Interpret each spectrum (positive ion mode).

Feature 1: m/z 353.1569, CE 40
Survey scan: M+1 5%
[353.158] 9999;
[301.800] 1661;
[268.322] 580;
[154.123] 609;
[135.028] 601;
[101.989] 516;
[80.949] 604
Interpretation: Composition C16H26NaO7+; not identified further. This ion alone may not settle the call. Elutes at 9.6 min.

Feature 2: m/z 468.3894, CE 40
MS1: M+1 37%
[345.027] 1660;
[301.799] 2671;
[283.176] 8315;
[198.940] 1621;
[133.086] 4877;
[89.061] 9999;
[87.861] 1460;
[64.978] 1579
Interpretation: Likely formula C24H50O7 ([M+NH4]+, ion C24H54NO7+). Likely class: Organooxygen compounds. Elutes at 9.6 min.
Structure candidates for C24H50O7 [M+NH4]+, most likely first: Hexaethylene glycol monododecyl ether, CCCCCCCCCCCCOCCOCCOCCOCCOCCOCCO: 0.14 | CCCCCCCCCCC(C)OCCOCCOCCOCCOCCOCCO (in silico): 0.10 | CC(C)CC(C)CC(CC(C)C)OCCOCCOCCOCCOCCOCCO: 0.05 | other: 0.71
Assigned peaks: 283.176 = C12H27O7+

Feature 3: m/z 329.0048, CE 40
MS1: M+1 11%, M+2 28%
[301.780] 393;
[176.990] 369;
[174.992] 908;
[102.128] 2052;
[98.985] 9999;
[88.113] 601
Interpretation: Best ion formula, uncertain: C9H19Cl3O4P+. The selected precursor is its M+2 isotope peak. Elutes at 9.6 min.

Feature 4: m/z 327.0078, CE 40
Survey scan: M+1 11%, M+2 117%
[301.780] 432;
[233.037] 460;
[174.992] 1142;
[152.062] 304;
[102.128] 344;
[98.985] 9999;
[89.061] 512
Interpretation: Best ion formula, uncertain: C9H19Cl3O4P+. Likely class: Organic phosphoric acids and derivatives. Elutes at 9.6 min.
Structure candidates for C9H18Cl3O4P [M+H]+, most likely first: Tris(1-chloro-2-propyl)phosphate, CC(CCl)OP(=O)(OC(C)CCl)OC(C)CCl: 0.30 | Tris(2-chloropropyl) phosphate, CC(Cl)COP(=O)(OCC(C)Cl)OCC(C)Cl: 0.04 | other: 0.66

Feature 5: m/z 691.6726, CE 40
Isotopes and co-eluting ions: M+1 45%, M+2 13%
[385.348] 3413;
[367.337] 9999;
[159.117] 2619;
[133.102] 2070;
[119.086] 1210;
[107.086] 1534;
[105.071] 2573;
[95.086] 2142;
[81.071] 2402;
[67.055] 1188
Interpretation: Small ions: 159.117 C12H15+, 133.102 C10H13+, 119.086 C9H11+, 107.086 C8H11+, 105.071 C8H9+, 95.086 C7H11+, 81.071 C6H9+, 67.055 C5H7+. Formula: undetermined. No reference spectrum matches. Elutes at 9.6 min.

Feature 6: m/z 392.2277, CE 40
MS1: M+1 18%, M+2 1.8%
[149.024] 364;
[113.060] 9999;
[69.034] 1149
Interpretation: [M+NH4]+ of C18H30O8; best candidate, uncertain: C=C(C)C(=O)OCCOCCOCCOCCOCCOC(=O)C(=C)C. Elutes at 9.6 min.
Structure candidates for C18H30O8 [M+NH4]+, most likely first: C=C(C)C(=O)OCCOCCOCCOCCOCCOC(=O)C(=C)C: 0.67 | other: 0.33
Assigned peaks: 113.060 = C6H9O2+ | 69.034 = C4H5O+

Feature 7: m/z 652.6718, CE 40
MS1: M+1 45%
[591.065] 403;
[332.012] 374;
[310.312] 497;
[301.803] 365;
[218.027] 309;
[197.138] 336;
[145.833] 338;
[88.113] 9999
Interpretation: Small ions: 88.113 C5H14N+. Candidate ion formulas, none certain: C41H86N3O2+, score 0.22. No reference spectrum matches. Elutes at 9.6 min.

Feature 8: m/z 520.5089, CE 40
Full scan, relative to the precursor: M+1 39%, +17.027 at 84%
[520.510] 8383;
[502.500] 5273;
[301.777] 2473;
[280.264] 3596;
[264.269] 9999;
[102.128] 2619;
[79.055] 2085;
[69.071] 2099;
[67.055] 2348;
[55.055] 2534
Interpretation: Composition C34H66NO2+; not identified further. Elutes at 9.6 min.
Assigned peaks: 520.510 = C34H66NO2+ (precursor) | 502.500 = C34H64NO+ loss of H2O | 102.128 = C6H16N+ | 79.055 = C6H7+ | 69.071 = C5H9+ | 67.055 = C5H7+ | 55.055 = C4H7+

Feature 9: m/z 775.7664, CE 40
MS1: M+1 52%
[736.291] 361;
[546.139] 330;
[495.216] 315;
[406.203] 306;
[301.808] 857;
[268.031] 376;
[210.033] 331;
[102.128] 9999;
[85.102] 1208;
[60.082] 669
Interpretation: Small ions: 102.128 C6H16N+, 85.102 C6H13+. Formula: undetermined. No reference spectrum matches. Elutes at 9.6 min.

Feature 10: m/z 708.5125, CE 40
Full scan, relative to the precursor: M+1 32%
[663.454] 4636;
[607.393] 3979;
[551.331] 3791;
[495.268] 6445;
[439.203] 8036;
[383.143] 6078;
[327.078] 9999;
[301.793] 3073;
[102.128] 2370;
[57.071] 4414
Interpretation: Small ions: 102.128 C6H16N+. Formula: undetermined. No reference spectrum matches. Elutes at 9.6 min.

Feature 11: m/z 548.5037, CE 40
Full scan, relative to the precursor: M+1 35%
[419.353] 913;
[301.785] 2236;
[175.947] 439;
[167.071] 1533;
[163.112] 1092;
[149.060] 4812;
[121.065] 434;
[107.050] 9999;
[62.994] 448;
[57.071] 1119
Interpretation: Likely Irganox 1076, CCCCCCCCCCCCCCCCCCOC(=O)CCc1cc(C(C)(C)C)c(O)c(C(C)(C)C)c1 or a close isomer (C35H62O3, [M+NH4]+). Likely class: Fatty Acyls. A better scan would help confirm this. Elutes at 9.6 min.
Structure candidates for C35H62O3 [M+NH4]+, most likely first: Irganox 1076, CCCCCCCCCCCCCCCCCCOC(=O)CCc1cc(C(C)(C)C)c(O)c(C(C)(C)C)c1: 0.78 | other: 0.22
Assigned peaks: 167.071 = C9H11O3+ | 163.112 = C11H15O+ | 121.065 = C8H9O+ | 107.050 = C7H7O+ | 57.071 = C4H9+

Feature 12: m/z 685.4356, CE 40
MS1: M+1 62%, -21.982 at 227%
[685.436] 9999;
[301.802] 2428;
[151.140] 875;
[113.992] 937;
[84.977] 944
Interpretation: Composition C42H63NaO4P+; not identified further. This ion alone may not settle the call. Elutes at 9.6 min.

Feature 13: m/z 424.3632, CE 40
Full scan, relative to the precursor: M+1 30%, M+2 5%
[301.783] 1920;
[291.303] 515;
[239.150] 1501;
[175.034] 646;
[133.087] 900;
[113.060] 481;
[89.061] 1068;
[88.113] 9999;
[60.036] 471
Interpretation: Best ion formula, uncertain: C22H50NO6+. Likely class: Organooxygen compounds. Elutes at 9.6 min.
Assigned peaks: 239.150 = C10H23O6+ | 113.060 = C6H9O2+

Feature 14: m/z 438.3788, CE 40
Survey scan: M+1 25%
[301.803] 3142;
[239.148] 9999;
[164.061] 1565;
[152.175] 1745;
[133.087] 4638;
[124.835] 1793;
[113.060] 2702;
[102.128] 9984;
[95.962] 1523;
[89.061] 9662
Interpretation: Composition C23H52NO6+; not identified further. Likely class: Organooxygen compounds. A better scan would help confirm this. Elutes at 9.7 min.
Assigned peaks: 113.060 = C6H9O2+

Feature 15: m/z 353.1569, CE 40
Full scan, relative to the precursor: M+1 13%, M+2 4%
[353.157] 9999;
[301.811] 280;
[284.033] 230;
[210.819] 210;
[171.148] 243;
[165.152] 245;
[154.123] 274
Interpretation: Composition C16H26NaO7+; not identified further. This ion alone may not settle the call. Elutes at 9.7 min.

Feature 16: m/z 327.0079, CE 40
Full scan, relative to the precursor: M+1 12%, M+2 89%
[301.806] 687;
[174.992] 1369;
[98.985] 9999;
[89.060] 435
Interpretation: Best ion formula, uncertain: C9H19Cl3O4P+. Elutes at 9.7 min.
Structure candidates for C9H18Cl3O4P [M+H]+, most likely first: Tris(2-chloropropyl) phosphate, CC(Cl)COP(=O)(OCC(C)Cl)OCC(C)Cl: 0.19 | Tris(1-chloro-2-propyl)phosphate, CC(CCl)OP(=O)(OC(C)CCl)OC(C)CCl: 0.17 | bis(1-chloropropan-2-yl) 2-chloropropyl phosphate, CC(Cl)COP(=O)(OC(C)CCl)OC(C)CCl: 0.06 | 1-chloropropan-2-yl bis(2-chloropropyl) phosphate, CC(Cl)COP(=O)(OCC(C)Cl)OC(C)CCl: 0.04 | Tris(3-chloropropyl) phosphate, O=P(OCCCCl)(OCCCCl)OCCCCl: 0.04 | other: 0.50
Assigned peaks: 174.992 = C3H9ClO4P+

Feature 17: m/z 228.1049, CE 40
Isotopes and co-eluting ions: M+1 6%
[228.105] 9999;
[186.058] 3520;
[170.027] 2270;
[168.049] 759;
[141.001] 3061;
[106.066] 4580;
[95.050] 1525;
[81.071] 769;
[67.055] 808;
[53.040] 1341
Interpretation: Likely metal adduct ion. Elutes at 9.7 min.

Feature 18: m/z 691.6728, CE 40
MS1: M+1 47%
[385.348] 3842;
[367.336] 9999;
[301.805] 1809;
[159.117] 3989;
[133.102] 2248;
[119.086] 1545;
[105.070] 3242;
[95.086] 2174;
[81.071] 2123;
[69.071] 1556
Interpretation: Small ions: 133.102 C10H13+, 119.086 C9H11+, 105.070 C8H9+, 95.086 C7H11+, 81.071 C6H9+. Formula: undetermined. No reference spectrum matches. Elutes at 9.7 min.

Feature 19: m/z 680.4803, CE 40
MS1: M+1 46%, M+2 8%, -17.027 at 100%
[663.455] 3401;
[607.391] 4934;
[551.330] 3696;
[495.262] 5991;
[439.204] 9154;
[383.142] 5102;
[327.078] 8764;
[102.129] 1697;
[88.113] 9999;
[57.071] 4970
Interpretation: Composition C42H67NO4P+; not identified further. This ion alone may not settle the call. Elutes at 9.7 min.

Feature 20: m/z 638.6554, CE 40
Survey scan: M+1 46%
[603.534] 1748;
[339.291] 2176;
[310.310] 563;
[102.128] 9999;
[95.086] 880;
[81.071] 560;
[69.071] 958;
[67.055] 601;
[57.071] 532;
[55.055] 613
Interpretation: Small ions: 102.128 C6H16N+, 95.086 C7H11+, 81.071 C6H9+, 67.055 C5H7+. Candidate ion formulas, none certain: C40H84N3O2+, score 0.29. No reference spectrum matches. Elutes at 9.7 min.

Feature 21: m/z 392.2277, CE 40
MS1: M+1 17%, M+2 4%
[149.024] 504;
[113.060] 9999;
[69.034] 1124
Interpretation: [M+NH4]+ of C18H30O8; best candidate, uncertain: C=C(C)C(=O)OCCOCCOCCOCCOCCOC(=O)C(=C)C. Elutes at 9.7 min.
Structure candidates for C18H30O8 [M+NH4]+, most likely first: C=C(C)C(=O)OCCOCCOCCOCCOCCOC(=O)C(=C)C: 0.68 | other: 0.32
Assigned peaks: 149.024 = C8H5O3+ | 113.060 = C6H9O2+ | 69.034 = C4H5O+

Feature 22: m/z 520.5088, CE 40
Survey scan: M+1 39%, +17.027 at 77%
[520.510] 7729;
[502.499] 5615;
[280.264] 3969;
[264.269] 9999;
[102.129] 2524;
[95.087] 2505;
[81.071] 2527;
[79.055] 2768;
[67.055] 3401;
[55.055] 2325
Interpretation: Composition C34H66NO2+; not identified further. Elutes at 9.7 min.
Assigned peaks: 520.510 = C34H66NO2+ (precursor) | 102.129 = C6H16N+ | 95.087 = C7H11+ | 81.071 = C6H9+ | 79.055 = C6H7+ | 67.055 = C5H7+ | 55.055 = C4H7+

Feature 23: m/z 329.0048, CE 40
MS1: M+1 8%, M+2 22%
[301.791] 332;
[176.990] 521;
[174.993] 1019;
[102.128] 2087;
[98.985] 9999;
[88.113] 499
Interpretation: Best ion formula, uncertain: C9H19Cl3O4P+. The selected precursor is its M+2 isotope peak. Elutes at 9.7 min.

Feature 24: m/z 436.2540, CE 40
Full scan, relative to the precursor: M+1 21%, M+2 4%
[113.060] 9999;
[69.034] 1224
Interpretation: Best ion formula, uncertain: C20H38NO9+. Elutes at 9.7 min.
Structure candidates for C20H34O9 [M+NH4]+, most likely first: C=C(C)C(=O)OCCOCCOCCOCCOCCOCCOC(=O)C(=C)C: 0.20 | other: 0.80
Assigned peaks: 113.060 = C6H9O2+ | 69.034 = C4H5O+

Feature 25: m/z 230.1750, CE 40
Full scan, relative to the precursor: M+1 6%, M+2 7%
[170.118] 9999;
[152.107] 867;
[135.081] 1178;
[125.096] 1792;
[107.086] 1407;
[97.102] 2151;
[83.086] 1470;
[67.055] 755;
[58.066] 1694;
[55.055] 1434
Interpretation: Likely formula C12H23NO3 ([M+H]+, ion C12H24NO3+). Likely class: Fatty Acyls. Elutes at 9.7 min.
Assigned peaks: 170.118 = C9H16NO2+ loss of C3H8O | 152.107 = C9H14NO+ loss of C3H10O2 | 135.081 = C9H11O+ loss of C3H13NO2 | 125.096 = C8H13O+ | 107.086 = C8H11+ | 97.102 = C7H13+ | 83.086 = C6H11+ | 67.055 = C5H7+ | 58.066 = C3H8N+ | 55.055 = C4H7+

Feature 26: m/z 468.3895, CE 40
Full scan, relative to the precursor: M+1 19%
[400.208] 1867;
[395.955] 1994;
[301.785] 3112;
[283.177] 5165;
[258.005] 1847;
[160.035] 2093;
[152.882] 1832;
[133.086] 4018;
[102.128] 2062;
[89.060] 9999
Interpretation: Best ion formula, uncertain: C24H54NO7+. Elutes at 9.7 min.
Assigned peaks: 283.177 = C12H27O7+

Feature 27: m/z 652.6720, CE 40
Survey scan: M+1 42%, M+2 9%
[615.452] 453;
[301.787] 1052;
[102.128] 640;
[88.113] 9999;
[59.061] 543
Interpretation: Small ions: 102.128 C6H16N+, 88.113 C5H14N+. Candidate ion formulas, none certain: C41H86N3O2+, score 0.16. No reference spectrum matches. Elutes at 9.7 min.

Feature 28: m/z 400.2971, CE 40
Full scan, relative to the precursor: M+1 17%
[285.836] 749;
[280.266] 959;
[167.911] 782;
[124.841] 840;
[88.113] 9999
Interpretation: Small ions: 88.113 C5H14N+. Candidate ion formulas, none certain: C22H43NO3P+, score 0.14. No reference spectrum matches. Elutes at 9.7 min.

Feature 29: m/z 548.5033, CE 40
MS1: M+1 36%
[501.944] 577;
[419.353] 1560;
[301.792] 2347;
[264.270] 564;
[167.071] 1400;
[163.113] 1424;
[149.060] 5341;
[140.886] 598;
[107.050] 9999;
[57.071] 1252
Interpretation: Likely Irganox 1076, CCCCCCCCCCCCCCCCCCOC(=O)CCc1cc(C(C)(C)C)c(O)c(C(C)(C)C)c1 or a close isomer (C35H62O3, [M+NH4]+). Likely class: Fatty Acyls. Elutes at 9.7 min.
Structure candidates for C35H62O3 [M+NH4]+, most likely first: Irganox 1076, CCCCCCCCCCCCCCCCCCOC(=O)CCc1cc(C(C)(C)C)c(O)c(C(C)(C)C)c1: 0.79 | other: 0.21
Assigned peaks: 264.270 = C18H34N+ | 167.071 = C9H11O3+ | 163.113 = C11H15O+ | 149.060 = C9H9O2+ | 107.050 = C7H7O+ | 57.071 = C4H9+

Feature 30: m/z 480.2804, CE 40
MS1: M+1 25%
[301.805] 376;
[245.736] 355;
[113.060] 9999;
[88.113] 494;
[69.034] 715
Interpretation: [M+NH4]+ of C22H38O10; best candidate, uncertain: C=C(C)C(=O)OCCOCCOCCOCCOCCOCCOCCOC(=O)C(=C)C. Likely class: Carboxylic acids and derivatives. Elutes at 9.7 min.
Structure candidates for C22H38O10 [M+NH4]+, most likely first: C=C(C)C(=O)OCCOCCOCCOCCOCCOCCOCCOC(=O)C(=C)C: 0.55 | other: 0.45
Assigned peaks: 113.060 = C6H9O2+ | 69.034 = C4H5O+

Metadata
Acquired on: Thermo Q Exactive HF hybrid Orbitrap
Run type: blank
Dataset: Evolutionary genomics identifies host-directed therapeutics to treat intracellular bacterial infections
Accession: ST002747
